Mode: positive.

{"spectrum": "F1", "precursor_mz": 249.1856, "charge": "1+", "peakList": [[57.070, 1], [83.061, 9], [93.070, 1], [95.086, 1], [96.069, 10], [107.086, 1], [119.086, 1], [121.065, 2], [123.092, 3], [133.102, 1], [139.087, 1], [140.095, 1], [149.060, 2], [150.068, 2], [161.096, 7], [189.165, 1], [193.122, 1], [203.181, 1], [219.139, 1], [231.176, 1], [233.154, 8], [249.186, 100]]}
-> Likely formula C16H24O2 ([M+H]+, ion C16H25O2+). Retention 17.4 min.

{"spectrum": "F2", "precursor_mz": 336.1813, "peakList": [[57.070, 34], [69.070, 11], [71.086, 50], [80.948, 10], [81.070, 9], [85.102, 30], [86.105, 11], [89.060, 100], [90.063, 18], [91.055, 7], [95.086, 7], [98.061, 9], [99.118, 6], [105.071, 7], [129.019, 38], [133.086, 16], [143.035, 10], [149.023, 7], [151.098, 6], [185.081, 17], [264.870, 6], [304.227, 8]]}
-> Ion formula probably C18H26NO5+. This spectrum alone may not be enough to confirm it. Estimated probability 0.59. Retention 17.6 min.
Annotated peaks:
  57.070: C4H9+
  69.070: C5H9+
  71.086: C5H11+
  81.070: C6H9+
  85.102: C6H13+
  91.055: C7H7+
  95.086: C7H11+
  98.061: C5H8NO+
  99.118: C7H15+
  105.071: C8H9+
  129.019: C5H5O4+
  143.035: C6H7O4+ (loss of C12H19NO)
  149.023: C8H5O3+ (loss of C10H21NO2)
  151.098: C6H15O4+ (loss of C12H11NO)
  185.081: C9H13O4+ (loss of C9H13NO)

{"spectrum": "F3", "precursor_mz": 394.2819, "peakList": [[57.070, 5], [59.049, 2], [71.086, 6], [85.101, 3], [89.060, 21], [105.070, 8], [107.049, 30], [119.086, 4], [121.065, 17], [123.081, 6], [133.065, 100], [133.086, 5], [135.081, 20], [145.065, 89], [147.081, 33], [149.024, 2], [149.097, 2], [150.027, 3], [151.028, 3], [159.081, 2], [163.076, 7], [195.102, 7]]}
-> Low-mass fragments fit 135.081 C9H11O+, 123.081 C8H11O+, 121.065 C8H9O+, 107.049 C7H7O+, 105.070 C8H9+, 89.060 C4H9O2+, 71.086 C5H11+, 57.070 C4H9+. Formula candidates: C19H40NO7+, score 0.26. Retention 19.4 min.

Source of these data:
Acquired on: Q Exactive
Preparation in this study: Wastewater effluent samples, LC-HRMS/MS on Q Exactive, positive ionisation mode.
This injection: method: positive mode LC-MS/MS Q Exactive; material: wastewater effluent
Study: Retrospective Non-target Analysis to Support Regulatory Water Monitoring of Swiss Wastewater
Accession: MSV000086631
